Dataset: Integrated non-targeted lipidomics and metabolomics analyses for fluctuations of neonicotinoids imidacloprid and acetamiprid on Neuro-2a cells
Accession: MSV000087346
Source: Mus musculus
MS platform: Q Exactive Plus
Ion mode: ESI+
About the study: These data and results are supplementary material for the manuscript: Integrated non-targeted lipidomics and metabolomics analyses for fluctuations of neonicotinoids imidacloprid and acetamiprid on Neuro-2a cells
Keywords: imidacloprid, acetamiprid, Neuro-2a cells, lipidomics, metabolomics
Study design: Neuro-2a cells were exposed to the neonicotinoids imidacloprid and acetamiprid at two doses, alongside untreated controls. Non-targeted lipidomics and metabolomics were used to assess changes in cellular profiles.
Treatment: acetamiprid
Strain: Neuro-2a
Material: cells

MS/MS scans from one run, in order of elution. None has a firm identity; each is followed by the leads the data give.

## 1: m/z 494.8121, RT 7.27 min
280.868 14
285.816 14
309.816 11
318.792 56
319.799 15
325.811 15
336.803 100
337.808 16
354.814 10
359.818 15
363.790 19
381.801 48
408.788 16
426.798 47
Reads as inorganic or metal-containing ion.

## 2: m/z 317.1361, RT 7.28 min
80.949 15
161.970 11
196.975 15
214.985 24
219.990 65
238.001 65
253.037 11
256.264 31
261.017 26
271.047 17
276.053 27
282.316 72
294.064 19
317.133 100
No formula scored well. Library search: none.

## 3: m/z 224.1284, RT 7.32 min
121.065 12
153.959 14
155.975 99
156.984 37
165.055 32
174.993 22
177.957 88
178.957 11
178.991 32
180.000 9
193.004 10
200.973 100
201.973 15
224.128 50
Best ion formula, uncertain: C12H18NO3+. A better scan would help confirm this. Much of the strong signal is not assigned to this ion.

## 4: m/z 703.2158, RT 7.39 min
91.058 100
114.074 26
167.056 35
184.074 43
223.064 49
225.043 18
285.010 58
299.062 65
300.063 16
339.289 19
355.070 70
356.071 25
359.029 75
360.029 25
Reads as siloxane background ion.

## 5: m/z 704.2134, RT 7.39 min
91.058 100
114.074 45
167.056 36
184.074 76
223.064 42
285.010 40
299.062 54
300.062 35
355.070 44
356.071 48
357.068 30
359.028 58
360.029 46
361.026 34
Reads as siloxane background ion.

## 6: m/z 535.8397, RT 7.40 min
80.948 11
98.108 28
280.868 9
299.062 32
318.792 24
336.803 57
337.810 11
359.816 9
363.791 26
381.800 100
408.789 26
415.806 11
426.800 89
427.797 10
Reads as inorganic or metal-containing ion.

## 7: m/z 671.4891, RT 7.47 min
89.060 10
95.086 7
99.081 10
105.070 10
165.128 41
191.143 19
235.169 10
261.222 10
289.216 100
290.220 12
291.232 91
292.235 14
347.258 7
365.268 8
Likely formula C41H66O7 ([M+H]+, ion C41H67O7+). Class: Fatty Acyls.
Peaks:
  95.086 = C7H11+
  99.081 = C6H11O+
  105.070 = C8H9+
  165.128 = C11H17O+
  191.143 = C13H19O+
  235.169 = C15H23O2+
  261.222 = C18H29O+
  289.216 = C19H29O2+
  291.232 = C19H31O2+
  365.268 = C22H37O4+

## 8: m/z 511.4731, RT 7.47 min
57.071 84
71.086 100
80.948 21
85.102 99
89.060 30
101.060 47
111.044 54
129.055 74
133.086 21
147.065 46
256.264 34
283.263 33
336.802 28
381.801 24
Ion formula C32H63O4+; adduct and structure open. Class: Fatty Acyls. A better scan would help confirm this.
Peaks:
  57.071 = C4H9+
  71.086 = C5H11+
  85.102 = C6H13+
  101.060 = C5H9O2+
  111.044 = C6H7O2+
  129.055 = C6H9O3+
  147.065 = C6H11O4+
  283.263 = C18H35O2+

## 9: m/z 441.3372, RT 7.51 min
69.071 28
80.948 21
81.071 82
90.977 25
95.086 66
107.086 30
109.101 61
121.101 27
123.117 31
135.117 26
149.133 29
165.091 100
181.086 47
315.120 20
Likely formula C29H44O3 ([M+H]+, ion C29H45O3+). Class: Prenol lipids.
Candidates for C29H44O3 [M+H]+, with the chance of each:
  Vatiquinone, CC(C)=CCCC(C)=CCCC(C)=CCCC(C)(O)CCC1=C(C)C(=O)C(C)=C(C)C1=O 41%
  13'-hydroxy-alpha-tocotrienol, CC(=CCCC(C)=CCCC(C)=CCCC1(C)CCc2c(C)c(O)c(C)c(C)c2O1)CO 13%
  CC(C)=CCCC(C)=CCCC(C)=CCCC1(C)CCc2c(CO)c(O)c(C)c(C)c2O1 6%
  other 40%
Peaks:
  69.071 = C5H9+
  81.071 = C6H9+
  95.086 = C7H11+
  107.086 = C8H11+
  109.101 = C8H13+
  121.101 = C9H13+
  123.117 = C9H15+
  135.117 = C10H15+
  149.133 = C11H17+
  165.091 = C10H13O2+
  181.086 = C10H13O3+

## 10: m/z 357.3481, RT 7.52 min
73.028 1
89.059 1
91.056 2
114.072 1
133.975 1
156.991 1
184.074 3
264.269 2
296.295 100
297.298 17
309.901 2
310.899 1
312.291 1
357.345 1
Best ion formula, uncertain: C21H45N2O2+.
Candidates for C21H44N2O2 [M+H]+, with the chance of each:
  3-(hexadecanoylamino)-N,N-dimethylpropan-1-amine oxide, CCCCCCCCCCCCCCCC(=O)NCCC[N+](C)(C)[O-] 43%
  other 57%
Peaks:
  296.295 = C19H38NO+
  357.345 = C21H45N2O2+ precursor

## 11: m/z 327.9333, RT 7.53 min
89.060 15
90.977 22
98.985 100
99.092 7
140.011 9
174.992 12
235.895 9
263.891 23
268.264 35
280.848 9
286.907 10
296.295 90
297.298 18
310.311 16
By mass alone: 99.092 C5H11N2+, 89.060 C4H9O2+. No formula scored well. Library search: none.

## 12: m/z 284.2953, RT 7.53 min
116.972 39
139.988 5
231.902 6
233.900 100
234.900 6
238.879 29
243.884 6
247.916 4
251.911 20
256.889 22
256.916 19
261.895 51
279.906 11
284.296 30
Reads as inorganic or metal-containing ion.

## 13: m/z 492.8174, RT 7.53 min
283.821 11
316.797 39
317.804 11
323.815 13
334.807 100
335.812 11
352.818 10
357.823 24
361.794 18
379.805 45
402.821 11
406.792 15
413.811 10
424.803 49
Reads as inorganic or metal-containing ion.

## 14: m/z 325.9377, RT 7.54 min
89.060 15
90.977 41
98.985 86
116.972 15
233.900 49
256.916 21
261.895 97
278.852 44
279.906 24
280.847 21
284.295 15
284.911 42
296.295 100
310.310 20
Reads as inorganic or metal-containing ion.

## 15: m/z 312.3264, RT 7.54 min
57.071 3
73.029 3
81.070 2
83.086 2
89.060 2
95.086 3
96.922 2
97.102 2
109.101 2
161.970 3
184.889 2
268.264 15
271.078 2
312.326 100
Best ion formula, uncertain: C20H42NO+.
Peaks:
  57.071 = C4H9+
  81.070 = C6H9+
  83.086 = C6H11+
  95.086 = C7H11+
  97.102 = C7H13+
  109.101 = C8H13+
  268.264 = C17H34NO+
  312.326 = C20H42NO+ precursor

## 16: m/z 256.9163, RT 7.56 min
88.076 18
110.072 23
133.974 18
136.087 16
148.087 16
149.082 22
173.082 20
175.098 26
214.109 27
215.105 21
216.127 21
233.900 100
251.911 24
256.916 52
No formula scored well. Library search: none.

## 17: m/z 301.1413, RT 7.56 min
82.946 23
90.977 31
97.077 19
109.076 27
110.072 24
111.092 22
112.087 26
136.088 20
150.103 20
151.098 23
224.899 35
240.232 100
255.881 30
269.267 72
By mass alone: 150.103 C8H12N3+, 136.088 C7H10N3+, 112.087 C5H10N3+, 111.092 C6H11N2+, 110.072 C5H8N3+, 109.076 C6H9N2+, 97.077 C5H9N2+. No formula scored well. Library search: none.

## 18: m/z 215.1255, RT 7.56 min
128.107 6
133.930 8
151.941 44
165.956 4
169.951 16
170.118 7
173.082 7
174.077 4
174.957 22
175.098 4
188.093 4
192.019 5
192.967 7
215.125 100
No formula scored well. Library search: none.

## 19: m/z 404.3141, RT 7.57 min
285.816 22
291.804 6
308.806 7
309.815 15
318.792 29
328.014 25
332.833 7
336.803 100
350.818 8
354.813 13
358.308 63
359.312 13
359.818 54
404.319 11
Best ion formula, uncertain: C23H43NNaO3+. This ion alone may not settle the call. Much of the strong signal is not assigned to this ion.

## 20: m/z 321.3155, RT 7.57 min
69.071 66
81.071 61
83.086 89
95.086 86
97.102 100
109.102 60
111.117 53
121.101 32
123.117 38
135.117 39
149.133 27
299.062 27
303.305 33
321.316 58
Likely formula C22H42O2 ([M+H-H2O]+, ion C22H41O+). Class: Fatty Acyls.
Peaks:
  69.071 = C5H9+
  81.071 = C6H9+
  83.086 = C6H11+
  95.086 = C7H11+
  97.102 = C7H13+
  109.102 = C8H13+
  111.117 = C8H15+
  121.101 = C9H13+
  123.117 = C9H15+
  135.117 = C10H15+
  149.133 = C11H17+
  303.305 = C22H39+
  321.316 = C22H41O+ precursor

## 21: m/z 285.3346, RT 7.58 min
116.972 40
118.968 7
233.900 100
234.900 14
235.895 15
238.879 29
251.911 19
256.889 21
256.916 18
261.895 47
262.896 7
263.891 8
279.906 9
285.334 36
Reads as inorganic or metal-containing ion.

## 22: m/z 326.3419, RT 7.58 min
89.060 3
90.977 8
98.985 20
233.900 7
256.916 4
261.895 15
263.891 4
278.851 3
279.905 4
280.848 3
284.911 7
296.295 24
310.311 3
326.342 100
By mass alone: 89.060 C4H9O2+. No formula scored well. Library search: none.

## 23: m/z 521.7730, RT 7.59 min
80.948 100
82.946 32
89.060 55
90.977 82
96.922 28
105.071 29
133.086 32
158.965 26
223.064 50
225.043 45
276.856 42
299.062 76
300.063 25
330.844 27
By mass alone: 133.086 C6H13O3+, 105.071 C8H9+, 89.060 C4H9O2+. No formula scored well. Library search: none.

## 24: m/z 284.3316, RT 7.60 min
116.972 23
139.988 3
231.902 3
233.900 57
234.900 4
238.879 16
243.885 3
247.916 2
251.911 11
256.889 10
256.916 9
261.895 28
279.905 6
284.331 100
Reads as inorganic or metal-containing ion.

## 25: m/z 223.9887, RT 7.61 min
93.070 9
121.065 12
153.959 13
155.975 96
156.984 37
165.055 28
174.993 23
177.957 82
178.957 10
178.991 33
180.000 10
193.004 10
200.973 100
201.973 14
Reads as inorganic or metal-containing ion.

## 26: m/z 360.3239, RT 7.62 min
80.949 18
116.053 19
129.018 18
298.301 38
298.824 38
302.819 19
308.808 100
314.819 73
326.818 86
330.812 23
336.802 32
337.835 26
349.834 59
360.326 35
Best ion formula, uncertain: C22H43NNaO+. Possibly formed in the source. Much of the strong signal is not assigned to this ion.

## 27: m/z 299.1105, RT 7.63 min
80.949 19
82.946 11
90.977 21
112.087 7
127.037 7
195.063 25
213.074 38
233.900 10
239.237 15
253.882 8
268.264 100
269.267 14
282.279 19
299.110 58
Likely formula C12H20O7 ([M+Na]+, ion C12H20NaO7+).

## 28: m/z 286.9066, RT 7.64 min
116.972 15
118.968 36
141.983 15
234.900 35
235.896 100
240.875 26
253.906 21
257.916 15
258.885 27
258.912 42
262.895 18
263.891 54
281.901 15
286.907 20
Reads as inorganic or metal-containing ion.

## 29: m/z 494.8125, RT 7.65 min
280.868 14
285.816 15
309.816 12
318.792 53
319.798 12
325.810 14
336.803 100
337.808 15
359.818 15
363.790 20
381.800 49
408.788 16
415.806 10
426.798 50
Reads as inorganic or metal-containing ion.
